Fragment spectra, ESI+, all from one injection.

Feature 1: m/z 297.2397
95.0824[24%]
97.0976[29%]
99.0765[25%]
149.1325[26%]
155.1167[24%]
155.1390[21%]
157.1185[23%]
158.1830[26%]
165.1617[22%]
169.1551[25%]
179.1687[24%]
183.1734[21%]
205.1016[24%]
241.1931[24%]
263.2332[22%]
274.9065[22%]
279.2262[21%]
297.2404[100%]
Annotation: Ion formula probably C18H33O3+. This scan alone may not settle the call. Retention 6.8 min.

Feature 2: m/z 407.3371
86.1044[5%]
89.0599[23%]
99.1216[9%]
127.1461[8%] C9H19+
133.0871[48%]
169.1979[8%]
177.1124[20%]
195.1222[5%] C8H19O5+
239.1492[31%] C10H23O6+
240.1485[6%]
257.2474[9%] C16H33O2+
301.2542[6%]
301.2833[7%]
325.2696[25%] C20H37O3+ (C2H10O3 lost)
326.2682[6%]
363.3112[7%] C20H43O5+ (C2H4O lost)
366.2863[6%]
407.3389[100%] C22H47O6+ precursor
Annotation: [M+H]+ of C22H46O6; a weak lead is Laureth-5, CCCCCCCCCCCCOCCOCCOCCOCCOCCO or something close to it. Likely class: Organooxygen compounds. Confidence 0.57. Retention 6.7 min.
Structure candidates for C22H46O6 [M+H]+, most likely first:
  41% Laureth-5, CCCCCCCCCCCCOCCOCCOCCOCCOCCO
  5% CCCCCCCCC(C)CCOCCOCCOCCOCCOCCO
  4% CCCCCCCCCC(C)COCCOCCOCCOCCOCCO
  3% CCCCCCCCCCC(C)OCCOCCOCCOCCOCCO
  3% CCCCCC(C)CCCCCOCCOCCOCCOCCOCCO
  44% not listed

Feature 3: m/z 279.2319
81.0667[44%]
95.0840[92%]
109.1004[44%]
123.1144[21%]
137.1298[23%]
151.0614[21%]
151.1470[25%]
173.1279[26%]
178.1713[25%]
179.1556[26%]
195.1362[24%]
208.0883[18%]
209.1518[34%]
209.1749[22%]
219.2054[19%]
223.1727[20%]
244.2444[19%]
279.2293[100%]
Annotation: Ion formula C18H31O2+; adduct and structure open. Retention 6.1 min.

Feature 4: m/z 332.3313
88.9982[4%]
91.0508[5%]
117.0628[6%]
119.0851[73%] C9H11+
120.0923[5%]
212.2352[12%] C14H30N+
213.2456[5%]
214.2583[10%]
240.2701[6%] C16H34N+ (C7H8 lost)
279.0337[5%]
289.1572[5%]
289.2721[5%]
290.1562[13%]
293.2152[5%]
309.1814[6%]
314.9294[6%]
330.3427[5%]
332.3300[100%] C23H42N+ precursor
Annotation: Ion formula probably C23H42N+. Confidence 0.66. Retention 6.3 min.

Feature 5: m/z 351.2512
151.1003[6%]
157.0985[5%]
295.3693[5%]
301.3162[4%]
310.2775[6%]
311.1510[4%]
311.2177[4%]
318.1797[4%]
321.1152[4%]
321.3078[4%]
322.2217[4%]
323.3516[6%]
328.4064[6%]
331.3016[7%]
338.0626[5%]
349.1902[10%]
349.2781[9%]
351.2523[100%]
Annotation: Ion formula probably C19H36NaO4+. This ion alone may not settle the call. Retention 6.9 min.

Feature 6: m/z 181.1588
107.0845[12%] C8H11+ (C4H10O lost)
109.1044[11%]
111.0813[24%] C7H11O+ (C5H10 lost)
123.0880[11%]
123.1154[17%] C9H15+ (C3H6O lost)
125.0943[11%] C8H13O+ (C4H8 lost)
137.0674[11%]
137.1305[12%] C10H17+ (C2H4O lost)
140.1178[11%]
155.0623[14%]
163.1494[23%] C12H19+ (H2O lost)
167.0857[16%]
169.0931[13%]
176.0867[14%]
181.1585[100%] C12H21O+ precursor
Annotation: Ion formula probably C12H21O+. Confidence 0.78. Retention 5.4 min.

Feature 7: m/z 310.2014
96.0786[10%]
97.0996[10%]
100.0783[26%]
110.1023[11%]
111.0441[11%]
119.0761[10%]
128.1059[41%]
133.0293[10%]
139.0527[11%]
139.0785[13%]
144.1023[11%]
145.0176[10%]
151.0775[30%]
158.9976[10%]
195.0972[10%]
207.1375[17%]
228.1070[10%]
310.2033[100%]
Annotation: Ion formula probably C17H28NO4+. This scan alone may not settle the call. Retention 4.0 min.

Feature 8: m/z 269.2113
93.0711[46%] C7H9+
97.0648[42%] C6H9O+
119.0869[24%] C9H11+
121.1005[39%] C9H13+
131.0852[24%] C10H11+
137.1302[26%]
141.1278[25%] C9H17O+
149.1252[25%]
155.1426[100%] C10H19O+
164.1555[30%]
205.1973[58%]
206.2015[27%]
215.1775[28%] C16H23+ (3 H2O lost)
227.1489[29%]
233.1895[29%] C16H25O+ (2 H2O lost)
233.2392[30%]
250.2240[35%]
251.2356[28%]
Annotation: Ion formula probably C16H29O3+. Confidence 0.86. Retention 6.1 min.

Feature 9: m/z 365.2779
109.0296[1%] C6H5O2+
126.0528[7%] C4H9NNaO2+
183.1710[1%]
186.0834[1%]
240.2329[17%] C15H30NO+
241.2350[3%]
251.1224[1%]
262.2140[22%]
263.2198[4%]
263.2692[1%]
307.2732[26%]
308.2759[6%]
309.2794[1%]
311.2111[1%]
362.7707[1%]
363.2761[1%]
363.3078[1%]
365.2791[100%] C19H38N2NaO3+ precursor
Annotation: Likely Lauramidopropyl betaine, CCCCCCCCCCCC(=O)NCCC[N+](C)(C)CC(=O)[O-] or a close isomer (C19H38N2O3, [M+Na]+). Likely class: Carboxylic acids and derivatives. Confidence 0.89. Retention 4.6 min.
Structure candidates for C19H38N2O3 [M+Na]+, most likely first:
  89% Lauramidopropyl betaine, CCCCCCCCCCCC(=O)NCCC[N+](C)(C)CC(=O)[O-]
  11% not listed

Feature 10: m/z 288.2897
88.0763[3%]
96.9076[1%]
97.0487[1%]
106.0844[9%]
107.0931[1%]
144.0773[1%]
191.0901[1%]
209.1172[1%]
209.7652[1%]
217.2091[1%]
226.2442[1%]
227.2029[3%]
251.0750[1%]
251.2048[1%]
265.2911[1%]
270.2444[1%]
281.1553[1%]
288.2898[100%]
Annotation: Ion formula probably C17H38NO2+. Retention 5.0 min.

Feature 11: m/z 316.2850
88.0760[31%] C4H10NO+
89.0809[6%]
106.0618[4%]
106.0863[85%] C4H12NO2+
107.0908[6%]
108.0944[5%]
116.0751[6%]
151.1104[5%] C10H15O+
153.9369[4%]
153.9813[6%]
211.2062[4%] C14H27O+
222.2539[4%]
255.2291[33%] C16H31O2+ (C2H7NO lost)
256.2351[4%]
298.1570[4%]
298.2740[9%] C18H36NO2+ (H2O lost)
299.2818[6%]
316.2836[100%] C18H38NO3+ precursor
Annotation: [M+H]+ of C18H37NO3; a weak lead is N,N-bis(2-hydroxyethyl)tetradecanamide, CCCCCCCCCCCCCC(=O)N(CCO)CCO or something close to it. Likely class: Fatty Acyls. Confidence 0.62. Retention 6.0 min.
Structure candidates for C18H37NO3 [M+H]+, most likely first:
  62% N,N-bis(2-hydroxyethyl)tetradecanamide, CCCCCCCCCCCCCC(=O)N(CCO)CCO
  38% not listed

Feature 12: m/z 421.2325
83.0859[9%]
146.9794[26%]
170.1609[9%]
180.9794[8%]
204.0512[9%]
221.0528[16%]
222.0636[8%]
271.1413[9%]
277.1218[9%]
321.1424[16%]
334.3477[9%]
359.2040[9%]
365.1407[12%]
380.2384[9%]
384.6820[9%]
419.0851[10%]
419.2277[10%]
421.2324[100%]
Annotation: Ion formula probably C18H39NaO7P+. Retention 6.2 min.

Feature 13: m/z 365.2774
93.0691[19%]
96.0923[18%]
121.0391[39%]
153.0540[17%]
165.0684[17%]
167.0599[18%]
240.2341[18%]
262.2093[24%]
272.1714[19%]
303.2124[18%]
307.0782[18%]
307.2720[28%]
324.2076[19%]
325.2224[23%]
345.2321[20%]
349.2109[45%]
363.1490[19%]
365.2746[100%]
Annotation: Ion formula probably C19H38N2NaO3+. This scan alone may not settle the call. Retention 4.7 min.

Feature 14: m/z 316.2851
85.0641[13%] C5H9O+
110.1043[10%]
123.1180[13%] C9H15+
166.0556[12%]
179.0834[10%]
214.2193[14%]
222.0785[11%]
237.2592[11%] C17H33+ (CH5NO3 lost)
250.2516[30%] C17H32N+ (CH6O3 lost)
251.2552[18%]
262.2541[24%] C18H32N+ (3 H2O lost)
265.1418[11%]
280.2115[11%]
280.2621[100%] C18H34NO+ (2 H2O lost)
281.2573[16%]
297.2775[11%]
298.2695[23%]
299.2800[27%]
Annotation: Ion formula probably C18H38NO3+. Confidence 0.81. Retention 5.0 min.
Structure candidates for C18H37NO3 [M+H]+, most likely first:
  11% Prosopine, CC(O)CCCCCCCCCCC1CCC(O)C(CO)N1
  89% not listed

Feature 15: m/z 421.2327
125.0008[2%]
146.9778[12%]
203.0467[3%]
221.0542[12%] C6H15NaO5P+
227.0861[2%]
254.1430[2%]
278.1346[2%]
306.1512[2%]
321.1454[20%] C12H27NaO6P+
322.1493[3%]
331.2148[2%]
339.1541[3%]
355.2958[2%]
365.1421[2%]
380.2424[5%]
383.1949[2%]
397.1514[2%]
421.2341[100%] C18H39NaO7P+ precursor
Annotation: Tentatively Tri(butoxyethyl)phosphate, CCCCOCCOP(=O)(OCCOCCCC)OCCOCCCC (C18H39O7P, [M+Na]+). Likely class: Organic phosphoric acids and derivatives. Confidence 0.62. Retention 6.2 min.
Structure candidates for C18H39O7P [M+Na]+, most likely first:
  69% Tri(butoxyethyl)phosphate, CCCCOCCOP(=O)(OCCOCCCC)OCCOCCCC
  31% not listed

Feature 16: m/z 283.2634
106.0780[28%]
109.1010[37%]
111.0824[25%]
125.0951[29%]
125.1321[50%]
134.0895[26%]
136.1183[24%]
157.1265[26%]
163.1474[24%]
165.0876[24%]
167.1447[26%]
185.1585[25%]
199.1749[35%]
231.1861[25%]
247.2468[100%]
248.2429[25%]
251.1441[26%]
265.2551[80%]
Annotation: Ion formula C18H35O2+; adduct and structure open. Much of the strong signal is not assigned to this ion. Retention 6.6 min.

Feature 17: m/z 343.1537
105.0342[36%] C7H5O+
106.0353[8%]
116.0670[9%]
124.1168[9%]
151.1421[9%]
163.0756[100%] C10H11O2+
164.0782[8%]
226.2203[8%]
240.2321[9%]
249.0765[7%] C13H13O5+ (C7H10 lost)
286.3076[8%]
296.2869[14%]
299.1577[7%]
327.2248[11%]
341.1006[9%]
341.1620[9%]
341.2245[8%]
341.3605[7%]
Annotation: Tentatively Di(propylene glycol) dibenzoate, CC(COCC(C)OC(=O)c1ccccc1)OC(=O)c1ccccc1 (C20H22O5, [M+H]+). Likely class: Benzene and substituted derivatives. Confidence 0.54. Retention 6.3 min.
Structure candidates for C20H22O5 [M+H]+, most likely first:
  54% Di(propylene glycol) dibenzoate, CC(COCC(C)OC(=O)c1ccccc1)OC(=O)c1ccccc1
  9% 2-(2-benzoyloxypropoxy)propyl benzoate, CC(COC(=O)c1ccccc1)OCC(C)OC(=O)c1ccccc1
  8% 3-(3-benzoyloxypropoxy)propyl benzoate, O=C(OCCCOCCCOC(=O)c1ccccc1)c1ccccc1
  29% not listed

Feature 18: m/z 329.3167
85.0642[13%] C5H9O+
107.0869[11%] C8H11+
121.1066[12%]
127.1192[11%]
131.0900[10%]
151.0051[10%]
193.2033[10%]
226.2161[16%] C14H28NO+
235.2040[18%]
237.1185[12%]
268.2629[95%] C17H34NO+ (C2H7NO lost)
269.2592[34%] C16H33N2O+ (C3H8O lost)
289.1570[11%]
302.1392[10%]
310.1305[15%]
320.1747[10%]
327.2600[13%]
329.3171[100%] C19H41N2O2+ precursor
Annotation: Ion formula probably C19H41N2O2+. Confidence 0.57. Retention 5.5 min.
Structure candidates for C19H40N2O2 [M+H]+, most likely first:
  45% N,N-dimethyl-3-(tetradecanoylamino)propan-1-amine oxide, CCCCCCCCCCCCCC(=O)NCCC[N+](C)(C)[O-]
  55% not listed

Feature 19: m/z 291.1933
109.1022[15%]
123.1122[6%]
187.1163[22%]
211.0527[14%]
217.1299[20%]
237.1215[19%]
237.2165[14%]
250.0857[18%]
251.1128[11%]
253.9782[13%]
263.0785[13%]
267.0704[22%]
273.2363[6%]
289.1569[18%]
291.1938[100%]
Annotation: Ion formula probably C16H28NaO3+. This ion alone may not settle the call. Much of the strong signal is not assigned to this ion. Retention 6.1 min.

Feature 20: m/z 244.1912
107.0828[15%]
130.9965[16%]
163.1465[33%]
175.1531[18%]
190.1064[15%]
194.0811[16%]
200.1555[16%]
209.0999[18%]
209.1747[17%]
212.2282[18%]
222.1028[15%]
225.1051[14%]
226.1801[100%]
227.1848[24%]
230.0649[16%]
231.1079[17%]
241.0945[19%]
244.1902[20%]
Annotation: Ion formula probably C13H26NO3+. Much of the strong signal is not assigned to this ion. Retention 4.2 min.

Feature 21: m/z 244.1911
100.0741[8%] C5H10NO+
107.0890[6%]
114.0937[5%]
117.0650[6%]
139.1185[7%]
142.1237[5%] C8H16NO+
163.1499[15%]
180.1742[16%] C12H22N+ (CH2O2 + H2O lost)
181.1577[11%] C12H21O+ (CH5NO2 lost)
181.1811[5%]
198.1837[13%] C12H24NO+ (CH2O2 lost)
199.1826[7%]
208.1685[13%] C13H22NO+ (2 H2O lost)
209.1526[6%] C13H21O2+ (H2O + NH3 lost)
226.1808[100%] C13H24NO2+ (H2O lost)
227.1843[33%]
228.1792[8%]
244.1876[15%] C13H26NO3+ precursor
Annotation: [M+H]+ of C13H25NO3; a weak lead is N-Undecanoylglycine, CCCCCCCCCCC(=O)NCC(=O)O or something close to it. Confidence 0.57. Retention 4.2 min.
Structure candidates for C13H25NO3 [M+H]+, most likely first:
  43% N-Undecanoylglycine, CCCCCCCCCCC(=O)NCC(=O)O
  57% not listed

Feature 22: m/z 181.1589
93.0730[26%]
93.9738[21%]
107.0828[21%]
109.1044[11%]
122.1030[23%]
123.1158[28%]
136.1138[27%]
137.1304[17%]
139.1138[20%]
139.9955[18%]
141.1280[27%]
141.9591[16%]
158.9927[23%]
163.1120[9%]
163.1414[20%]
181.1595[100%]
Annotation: Ion formula probably C12H21O+. This scan alone may not settle the call. Much of the strong signal is not assigned to this ion. Retention 5.4 min.

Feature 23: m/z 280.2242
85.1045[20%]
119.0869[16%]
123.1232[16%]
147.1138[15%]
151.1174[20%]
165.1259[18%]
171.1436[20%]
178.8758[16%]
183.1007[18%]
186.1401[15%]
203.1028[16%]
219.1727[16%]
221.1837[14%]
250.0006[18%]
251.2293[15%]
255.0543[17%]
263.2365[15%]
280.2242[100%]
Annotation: Ion formula C15H31NNaO2+; adduct and structure open. This ion alone may not settle the call. Retention 5.6 min.

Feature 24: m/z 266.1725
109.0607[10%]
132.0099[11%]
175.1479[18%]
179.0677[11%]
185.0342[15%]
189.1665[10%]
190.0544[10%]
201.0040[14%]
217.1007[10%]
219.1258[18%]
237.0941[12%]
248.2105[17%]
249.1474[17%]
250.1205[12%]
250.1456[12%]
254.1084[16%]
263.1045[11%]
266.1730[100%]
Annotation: Ion formula probably C13H25NNaO3+. This ion alone may not settle the call. Retention 4.2 min.

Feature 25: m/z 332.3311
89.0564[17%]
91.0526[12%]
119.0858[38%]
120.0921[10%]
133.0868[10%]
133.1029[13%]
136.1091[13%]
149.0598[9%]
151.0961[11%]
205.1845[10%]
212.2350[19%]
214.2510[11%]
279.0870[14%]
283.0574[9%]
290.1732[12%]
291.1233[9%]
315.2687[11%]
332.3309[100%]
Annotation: Ion formula C23H42N+; adduct and structure open. This scan alone may not settle the call. Retention 6.3 min.

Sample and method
Organism: Homo sapiens
Acquired on: maXis
Method: maXis Impact, ESI positive
Extract: ethanol-water (1:1)
Time: 4 months after first collection (Time2)
Material: phone surface swab
Project: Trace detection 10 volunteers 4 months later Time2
